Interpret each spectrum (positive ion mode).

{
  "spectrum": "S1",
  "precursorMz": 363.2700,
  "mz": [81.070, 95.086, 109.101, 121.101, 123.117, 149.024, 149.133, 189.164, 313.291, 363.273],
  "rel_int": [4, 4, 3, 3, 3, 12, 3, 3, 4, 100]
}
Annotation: By mass alone: 149.133 C11H17+, 123.117 C9H15+, 121.101 C9H13+, 109.101 C8H13+, 95.086 C7H11+, 81.070 C6H9+. Formula: undetermined. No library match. It comes off at 686 s.

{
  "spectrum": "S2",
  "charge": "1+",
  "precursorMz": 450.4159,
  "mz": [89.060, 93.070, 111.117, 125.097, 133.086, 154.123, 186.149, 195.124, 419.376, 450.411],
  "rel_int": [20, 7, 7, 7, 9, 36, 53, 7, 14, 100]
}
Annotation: By mass alone: 154.123 C9H16NO+, 133.086 C6H13O3+, 125.097 C8H13O+, 111.117 C8H15+, 93.070 C7H9+, 89.060 C4H9O2+. Formula: undetermined. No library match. It comes off at 713 s.

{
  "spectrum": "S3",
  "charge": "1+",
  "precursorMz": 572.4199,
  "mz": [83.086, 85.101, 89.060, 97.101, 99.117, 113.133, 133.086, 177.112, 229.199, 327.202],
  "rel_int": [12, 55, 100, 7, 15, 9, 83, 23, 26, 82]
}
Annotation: By mass alone: 133.086 C6H13O3+, 113.133 C8H17+, 99.117 C7H15+, 97.101 C7H13+, 89.060 C4H9O2+, 85.101 C6H13+, 83.086 C6H11+. Formula: undetermined. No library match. It comes off at 648 s.

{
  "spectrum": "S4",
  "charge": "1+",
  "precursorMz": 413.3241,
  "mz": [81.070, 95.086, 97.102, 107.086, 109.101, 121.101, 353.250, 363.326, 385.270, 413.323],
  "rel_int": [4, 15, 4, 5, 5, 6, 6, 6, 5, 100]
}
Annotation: [M+Na]+ of C22H46O5; a weak lead is 2-[2-[2-(2-tetradecoxyethoxy)ethoxy]ethoxy]ethanol, CCCCCCCCCCCCCCOCCOCCOCCOCCO or something close to it. Likely class: Organooxygen compounds. Another ion of the same compound would help confirm this. Estimated probability 0.63. It comes off at 682 s.
Peaks:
81.070 C6H9+
95.086 C7H11+
97.102 C7H13+
107.086 C8H11+
109.101 C8H13+
121.101 C9H13+
413.323 C22H46NaO5+ precursor

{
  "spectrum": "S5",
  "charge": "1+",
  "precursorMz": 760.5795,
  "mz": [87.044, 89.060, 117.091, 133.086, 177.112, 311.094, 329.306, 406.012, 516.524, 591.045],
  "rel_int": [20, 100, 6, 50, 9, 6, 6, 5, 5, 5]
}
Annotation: [M+NH4]+ of C38H78O13; a weak lead is CCCCCCCCCCCCCCOCCOCCOCCOCCOCCOCCOCCOCCOCCOCCOCCOCCO or something close to it. Estimated probability 0.63. It comes off at 676 s.
Peaks:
87.044 C4H7O2+
89.060 C4H9O2+
117.091 C6H13O2+
133.086 C6H13O3+
177.112 C8H17O4+
329.306 C20H41O3+
Ranked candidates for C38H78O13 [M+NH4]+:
CCCCCCCCCCCCCCOCCOCCOCCOCCOCCOCCOCCOCCOCCOCCOCCOCCO (63%)
other (37%)

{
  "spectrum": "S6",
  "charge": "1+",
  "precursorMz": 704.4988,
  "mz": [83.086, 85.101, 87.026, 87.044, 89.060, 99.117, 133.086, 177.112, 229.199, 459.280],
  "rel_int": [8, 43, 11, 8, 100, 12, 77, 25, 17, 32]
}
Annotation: By mass alone: 133.086 C6H13O3+, 99.117 C7H15+, 89.060 C4H9O2+, 87.044 C4H7O2+, 85.101 C6H13+, 83.086 C6H11+. Formula: undetermined. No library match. It comes off at 646 s.

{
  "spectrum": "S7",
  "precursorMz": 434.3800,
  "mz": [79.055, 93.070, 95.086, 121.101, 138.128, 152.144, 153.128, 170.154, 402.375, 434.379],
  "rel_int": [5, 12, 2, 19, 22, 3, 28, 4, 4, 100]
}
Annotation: By mass alone: 170.154 C10H20NO+, 153.128 C10H17O+, 152.144 C10H18N+, 138.128 C9H16N+, 121.101 C9H13+, 95.086 C7H11+, 93.070 C7H9+, 79.055 C6H7+. Formula: undetermined. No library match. It comes off at 744 s.

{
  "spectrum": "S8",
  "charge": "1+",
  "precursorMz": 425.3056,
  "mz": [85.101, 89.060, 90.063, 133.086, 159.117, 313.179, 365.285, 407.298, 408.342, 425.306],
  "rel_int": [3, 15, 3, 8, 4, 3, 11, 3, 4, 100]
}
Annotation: Tentative composition C28H41O3+. Estimated probability 0.86. It comes off at 660 s.
Peaks:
85.101 C6H13+
159.117 C12H15+
313.179 C20H25O3+ (C8H16 lost)
365.285 C26H37O+ (C2H4O2 lost)
425.306 C28H41O3+ precursor

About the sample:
Source given for the study: environmental samples
Acquired on: Q Exactive
Study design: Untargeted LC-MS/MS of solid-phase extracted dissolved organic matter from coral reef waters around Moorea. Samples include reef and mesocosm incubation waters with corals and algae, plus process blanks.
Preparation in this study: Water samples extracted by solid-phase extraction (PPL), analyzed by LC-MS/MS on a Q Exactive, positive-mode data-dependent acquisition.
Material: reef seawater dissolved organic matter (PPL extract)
Setting: coral reef, Moorea
Extract: solid-phase extraction (PPL)
Data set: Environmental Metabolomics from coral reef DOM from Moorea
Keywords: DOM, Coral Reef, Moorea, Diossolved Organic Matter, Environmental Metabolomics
